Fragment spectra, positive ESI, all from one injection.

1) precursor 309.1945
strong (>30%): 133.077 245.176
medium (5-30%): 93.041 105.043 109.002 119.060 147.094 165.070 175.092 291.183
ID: Neutral losses: H2O to 291.183. Low-mass fragments fit 119.060 C7H7N2+. Retention 273 s.

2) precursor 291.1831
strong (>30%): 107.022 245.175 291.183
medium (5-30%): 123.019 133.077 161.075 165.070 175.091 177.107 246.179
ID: Low-mass fragments fit 123.019 C5H3N2O2+. Retention 275 s.

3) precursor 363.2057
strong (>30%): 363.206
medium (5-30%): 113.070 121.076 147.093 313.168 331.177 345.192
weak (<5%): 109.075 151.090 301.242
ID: Neutral losses: CH4O to 331.177. Low-mass fragments fit 121.076 C7H9N2+, 113.070 C5H9N2O+. Retention 281 s.

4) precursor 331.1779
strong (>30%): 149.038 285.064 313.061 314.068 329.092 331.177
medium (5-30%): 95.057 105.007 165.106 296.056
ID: Unassigned. Retention 282 s.

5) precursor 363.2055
strong (>30%): 363.206 [C21H28N2NaO2+ (precursor)]
medium (5-30%): 313.167 331.178 [C20H24N2NaO+]
weak (<5%): 95.058 [C3H8N2Na+] 107.059 [C4H8N2Na+] 109.073 [C4H10N2Na+] 133.078 173.114 314.169 332.181
ID: Best ion formula, uncertain: C21H28N2NaO2+. Confidence 0.61. Retention 284 s.

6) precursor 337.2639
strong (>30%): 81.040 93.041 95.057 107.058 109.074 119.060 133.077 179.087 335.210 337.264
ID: Low-mass fragments fit 119.060 C7H7N2+. Retention 287 s.

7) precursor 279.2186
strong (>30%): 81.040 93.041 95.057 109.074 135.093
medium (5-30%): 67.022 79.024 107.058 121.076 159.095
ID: Low-mass fragments fit 121.076 C7H9N2+. Retention 298 s.

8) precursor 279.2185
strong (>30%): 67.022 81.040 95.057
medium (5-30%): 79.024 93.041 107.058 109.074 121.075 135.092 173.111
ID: Unknown. Retention 304 s.

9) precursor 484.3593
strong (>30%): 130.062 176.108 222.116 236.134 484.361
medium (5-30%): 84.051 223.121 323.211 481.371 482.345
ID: Unassigned. Retention 306 s.

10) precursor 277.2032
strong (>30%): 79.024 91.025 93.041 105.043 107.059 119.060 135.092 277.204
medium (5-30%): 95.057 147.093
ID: Low-mass fragments fit 119.060 C7H7N2+. Retention 310 s.

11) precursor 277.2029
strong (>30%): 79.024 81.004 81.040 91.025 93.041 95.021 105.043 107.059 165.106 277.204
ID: Unassigned. Retention 312 s.

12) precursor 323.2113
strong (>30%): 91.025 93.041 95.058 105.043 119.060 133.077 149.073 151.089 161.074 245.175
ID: Low-mass fragments fit 119.060 C7H7N2+. Retention 317 s.

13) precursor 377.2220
strong (>30%): 377.222 [C22H30N2NaO2+ (precursor)]
medium (5-30%): 128.994 185.060 [C12H9O2+]
weak (<5%): 109.074 [C4H10N2Na+] 110.983 133.078 138.979 236.139 345.194 [C21H26N2NaO+] 358.266
ID: Best ion formula, uncertain: C22H30N2NaO2+. This ion alone may not settle the call. Confidence 0.53. Retention 319 s.

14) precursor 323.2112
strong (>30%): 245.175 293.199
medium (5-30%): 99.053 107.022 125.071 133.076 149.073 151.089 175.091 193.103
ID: Neutral losses: CH2O to 293.199. Low-mass fragments fit 133.076 C8H9N2+, 125.071 C6H9N2O+. Retention 321 s.

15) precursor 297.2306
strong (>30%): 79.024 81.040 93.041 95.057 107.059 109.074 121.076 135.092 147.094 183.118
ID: Low-mass fragments fit 121.076 C7H9N2+. Retention 322 s.

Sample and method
Species: Cortinarius bolderensis
Mass spectrometer: impact HD
Material: mushroom fruiting body tissue
Setting: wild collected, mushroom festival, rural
Extract: methanol
Data set: Mount Pisgah Mushrooms 2019 Samples
